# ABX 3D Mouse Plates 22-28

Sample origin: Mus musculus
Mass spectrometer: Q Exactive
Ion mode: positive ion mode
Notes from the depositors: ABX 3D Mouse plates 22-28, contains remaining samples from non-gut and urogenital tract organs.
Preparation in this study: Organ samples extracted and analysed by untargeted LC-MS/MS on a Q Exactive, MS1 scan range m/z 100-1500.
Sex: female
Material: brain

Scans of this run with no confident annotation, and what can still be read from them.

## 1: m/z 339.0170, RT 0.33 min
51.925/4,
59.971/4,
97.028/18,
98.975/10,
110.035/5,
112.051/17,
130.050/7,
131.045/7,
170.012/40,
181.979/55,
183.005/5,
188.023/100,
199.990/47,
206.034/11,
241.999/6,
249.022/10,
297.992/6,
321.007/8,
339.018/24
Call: Low-mass fragments fit 130.050 C5H8NO3+, 112.051 C4H6N3O+, 110.035 C4H4N3O+, 97.028 C5H5O2+.

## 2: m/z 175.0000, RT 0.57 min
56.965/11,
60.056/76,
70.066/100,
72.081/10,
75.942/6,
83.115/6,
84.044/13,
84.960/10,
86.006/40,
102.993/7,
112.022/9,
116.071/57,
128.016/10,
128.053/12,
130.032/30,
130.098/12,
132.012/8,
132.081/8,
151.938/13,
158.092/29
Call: No annotation.

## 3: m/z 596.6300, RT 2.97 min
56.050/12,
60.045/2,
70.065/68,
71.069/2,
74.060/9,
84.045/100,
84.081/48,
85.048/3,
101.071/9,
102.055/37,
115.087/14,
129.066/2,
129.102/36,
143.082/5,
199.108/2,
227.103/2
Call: Low-mass fragments fit 143.082 C6H11N2O2+, 129.102 C6H13N2O+, 115.087 C5H11N2O+, 102.055 C4H8NO2+, 101.071 C4H9N2O+, 84.081 C5H10N+, 84.045 C4H6NO+, 74.060 C3H8NO+, 70.065 C4H8N+, 56.050 C3H6N+.

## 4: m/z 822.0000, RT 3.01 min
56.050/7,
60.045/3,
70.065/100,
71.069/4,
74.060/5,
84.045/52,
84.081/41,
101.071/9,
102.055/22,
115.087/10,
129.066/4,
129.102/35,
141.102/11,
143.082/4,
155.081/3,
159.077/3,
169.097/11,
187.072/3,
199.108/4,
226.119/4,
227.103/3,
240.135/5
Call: Low-mass fragments fit 169.097 C8H13N2O2+, 141.102 C7H13N2O+, 129.102 C6H13N2O+, 115.087 C5H11N2O+, 102.055 C4H8NO2+, 101.071 C4H9N2O+, 84.081 C5H10N+, 84.045 C4H6NO+, 70.065 C4H8N+, 56.050 C3H6N+.

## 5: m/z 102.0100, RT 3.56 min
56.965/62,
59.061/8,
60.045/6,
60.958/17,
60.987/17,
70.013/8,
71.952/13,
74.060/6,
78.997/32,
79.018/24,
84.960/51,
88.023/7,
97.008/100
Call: Probably not a sample metabolite as such: calcium adduct ion, CaCH6N2O+. (p = 0.52)

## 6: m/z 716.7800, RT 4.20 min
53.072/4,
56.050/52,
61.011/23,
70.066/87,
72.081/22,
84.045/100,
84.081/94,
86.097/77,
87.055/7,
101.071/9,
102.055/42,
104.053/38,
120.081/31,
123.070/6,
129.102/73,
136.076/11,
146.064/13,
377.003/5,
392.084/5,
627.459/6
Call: Low-mass fragments fit 136.076 C8H10NO+, 129.102 C6H13N2O+, 120.081 C8H10N+, 102.055 C4H8NO2+, 101.071 C4H9N2O+, 87.055 C3H7N2O+, 86.097 C5H12N+, 84.081 C5H10N+, 84.045 C4H6NO+, 72.081 C4H10N+, 70.066 C4H8N+, 56.050 C3H6N+.

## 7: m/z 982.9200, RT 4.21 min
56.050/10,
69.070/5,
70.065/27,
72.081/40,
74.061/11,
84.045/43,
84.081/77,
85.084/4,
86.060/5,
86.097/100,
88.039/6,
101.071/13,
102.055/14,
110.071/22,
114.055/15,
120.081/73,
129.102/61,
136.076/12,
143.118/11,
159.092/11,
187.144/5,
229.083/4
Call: Low-mass fragments fit 159.092 C10H11N2+, 143.118 C7H15N2O+, 136.076 C8H10NO+, 129.102 C6H13N2O+, 120.081 C8H10N+, 114.055 C5H8NO2+, 110.071 C5H8N3+, 102.055 C4H8NO2+, 101.071 C4H9N2O+, 88.039 C3H6NO2+, 86.097 C5H12N+, 84.081 C5H10N+, 84.045 C4H6NO+, 74.061 C3H8NO+, 72.081 C4H10N+, 70.065 C4H8N+, 69.070 C5H9+, 56.050 C3H6N+.

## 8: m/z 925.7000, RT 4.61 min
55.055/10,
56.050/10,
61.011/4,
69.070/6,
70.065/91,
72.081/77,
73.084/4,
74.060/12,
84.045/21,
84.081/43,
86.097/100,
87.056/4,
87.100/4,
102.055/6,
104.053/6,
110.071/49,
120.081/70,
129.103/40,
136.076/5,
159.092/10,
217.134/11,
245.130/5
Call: Low-mass fragments fit 159.092 C10H11N2+, 129.103 C6H13N2O+, 120.081 C8H10N+, 110.071 C5H8N3+, 102.055 C4H8NO2+, 86.097 C5H12N+, 84.081 C5H10N+, 84.045 C4H6NO+, 74.060 C3H8NO+, 72.081 C4H10N+, 70.065 C4H8N+, 69.070 C5H9+, 56.050 C3H6N+, 55.055 C4H7+.
